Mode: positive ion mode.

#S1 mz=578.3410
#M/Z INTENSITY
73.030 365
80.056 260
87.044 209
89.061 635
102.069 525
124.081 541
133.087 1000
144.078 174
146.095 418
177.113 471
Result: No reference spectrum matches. No confident formula. Small ions: 89.061 C4H9O2+, 87.044 C4H7O2+. Often a marker: 89.061 (polyethylene glycol unit); isomers are possible. tR 4.9 min.

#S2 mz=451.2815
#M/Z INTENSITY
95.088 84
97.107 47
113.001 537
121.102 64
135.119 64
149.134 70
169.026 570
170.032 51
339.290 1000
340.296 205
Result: [M+H]+ of C22H43O7P; a weak lead is CCCCCCCCC=CCCCCCCCC(=O)OCC(O)COP(=O)(O)OC or something close to it. tR 6.8 min.
Assigned peaks: 113.001 CH6O4P+; 121.102 C9H13+; 149.134 C11H17+; 169.026 C4H10O5P+; 339.290 C21H39O3+
Candidates for C22H43O7P [M+H]+, with the chance of each: CCCCCCCCC=CCCCCCCCC(=O)OCC(O)COP(=O)(O)OC 0.61; CCCCCCCCC=CCCCCCCCC(=O)OC(CO)COP(=O)(O)OC 0.08; not listed 0.31

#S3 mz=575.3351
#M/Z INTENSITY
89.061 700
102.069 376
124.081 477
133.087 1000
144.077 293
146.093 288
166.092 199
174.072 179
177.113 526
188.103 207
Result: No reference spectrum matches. No confident formula. Small ions: 89.061 C4H9O2+. Often a marker: 89.061 (polyethylene glycol unit); isomers are possible. tR 5.0 min.

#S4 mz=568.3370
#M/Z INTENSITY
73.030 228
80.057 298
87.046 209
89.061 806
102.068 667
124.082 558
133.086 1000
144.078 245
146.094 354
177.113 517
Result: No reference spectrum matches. No confident formula. Small ions: 89.061 C4H9O2+, 73.030 C3H5O2+. Often a marker: 89.061 (polyethylene glycol unit); isomers are possible. tR 5.0 min.

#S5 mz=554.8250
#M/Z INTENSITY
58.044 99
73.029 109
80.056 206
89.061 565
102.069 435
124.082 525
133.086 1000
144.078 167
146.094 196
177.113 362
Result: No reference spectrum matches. No confident formula. Small ions: 89.061 C4H9O2+, 73.029 C3H5O2+. Often a marker: 89.061 (polyethylene glycol unit); isomers are possible. tR 4.5 min.

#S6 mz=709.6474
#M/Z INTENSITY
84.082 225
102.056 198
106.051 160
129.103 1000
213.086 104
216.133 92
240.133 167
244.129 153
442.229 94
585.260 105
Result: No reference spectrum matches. No confident formula. Small ions: 129.103 C6H13N2O+, 106.051 C3H8NO3+, 102.056 C4H8NO2+, 84.082 C5H10N+. Often a marker: 84.082 (lysine or pipecolate immonium); isomers are possible. tR 3.0 min.

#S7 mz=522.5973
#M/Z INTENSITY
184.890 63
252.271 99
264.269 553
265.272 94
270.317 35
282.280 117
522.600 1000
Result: Best ion formula, uncertain: C36H76N+. tR 9.5 min.

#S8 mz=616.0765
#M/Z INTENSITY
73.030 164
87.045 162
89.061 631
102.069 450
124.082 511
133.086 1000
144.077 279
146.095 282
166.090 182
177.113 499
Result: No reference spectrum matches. No confident formula. Small ions: 89.061 C4H9O2+, 87.045 C4H7O2+. Often a marker: 89.061 (polyethylene glycol unit); isomers are possible. tR 4.9 min.

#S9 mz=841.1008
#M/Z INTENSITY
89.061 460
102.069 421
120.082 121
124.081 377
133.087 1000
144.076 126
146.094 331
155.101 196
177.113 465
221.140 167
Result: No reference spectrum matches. No confident formula. Small ions: 120.082 C8H10N+, 89.061 C4H9O2+. Often a marker: 89.061 (polyethylene glycol unit); isomers are possible. tR 4.9 min.

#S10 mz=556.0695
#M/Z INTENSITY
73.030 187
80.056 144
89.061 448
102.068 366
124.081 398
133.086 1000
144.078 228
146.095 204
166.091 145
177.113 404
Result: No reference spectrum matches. No confident formula. Small ions: 89.061 C4H9O2+. Often a marker: 89.061 (polyethylene glycol unit); isomers are possible. tR 4.5 min.

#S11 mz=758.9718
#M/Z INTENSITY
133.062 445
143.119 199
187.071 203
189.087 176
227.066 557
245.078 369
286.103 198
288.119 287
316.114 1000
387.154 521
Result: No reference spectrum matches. No confident formula. Small ions: 143.119 C7H15N2O+. tR 3.1 min.

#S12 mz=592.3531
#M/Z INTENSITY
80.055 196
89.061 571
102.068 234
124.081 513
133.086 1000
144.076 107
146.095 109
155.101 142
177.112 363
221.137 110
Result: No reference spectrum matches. No confident formula. Small ions: 89.061 C4H9O2+. Often a marker: 89.061 (polyethylene glycol unit); isomers are possible. tR 4.3 min.

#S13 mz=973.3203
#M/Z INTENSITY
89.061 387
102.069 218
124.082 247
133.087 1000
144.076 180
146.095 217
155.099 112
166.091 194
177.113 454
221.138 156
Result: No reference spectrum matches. No confident formula. Small ions: 89.061 C4H9O2+. Often a marker: 89.061 (polyethylene glycol unit); isomers are possible. tR 4.9 min.

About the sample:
Organism or sample type: Homo sapiens
MS platform: impact
Material: intestinal biopsy
Clinical group: inflammatory bowel disease
Keywords: IBD, Biopsy, GNPS, metabolomics
MassIVE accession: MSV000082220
